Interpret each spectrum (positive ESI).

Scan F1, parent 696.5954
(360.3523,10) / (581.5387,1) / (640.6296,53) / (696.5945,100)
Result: Likely inorganic or metal-containing ion. This scan alone may not settle the call. It comes off at 551 s.

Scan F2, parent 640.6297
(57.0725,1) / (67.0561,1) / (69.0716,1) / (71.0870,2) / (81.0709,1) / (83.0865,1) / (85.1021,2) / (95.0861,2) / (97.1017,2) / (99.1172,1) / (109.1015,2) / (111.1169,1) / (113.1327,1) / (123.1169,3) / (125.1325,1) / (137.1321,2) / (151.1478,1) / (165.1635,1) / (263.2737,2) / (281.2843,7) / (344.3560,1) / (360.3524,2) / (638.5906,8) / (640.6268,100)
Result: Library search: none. No formula scored well. By mass alone: 125.1325 C9H17+, 123.1169 C9H15+, 113.1327 C8H17+, 111.1169 C8H15+, 109.1015 C8H13+, 99.1172 C7H15+, 97.1017 C7H13+, 95.0861 C7H11+, 85.1021 C6H13+, 83.0865 C6H11+, 81.0709 C6H9+. It comes off at 550 s.

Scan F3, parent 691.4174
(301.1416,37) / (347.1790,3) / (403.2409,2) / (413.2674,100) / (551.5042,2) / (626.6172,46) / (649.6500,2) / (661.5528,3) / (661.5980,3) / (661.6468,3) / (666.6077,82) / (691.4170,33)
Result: Best ion formula, uncertain: C40H60NaO8+. This scan alone may not settle the call. It comes off at 543 s.

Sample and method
Sample origin: Mus musculus
Genotype: wild type
Material: retinal tissue
Time: 1 year old
Study: Metabolomics Workbench ST000682 - GNPS - Retinal tissue knockout to study efflux of cholesterol (AGCA1/G1 double KO - TY and LysM cre) - part II
Tags: Metabolomics Workbench, ST000682, MS analysis
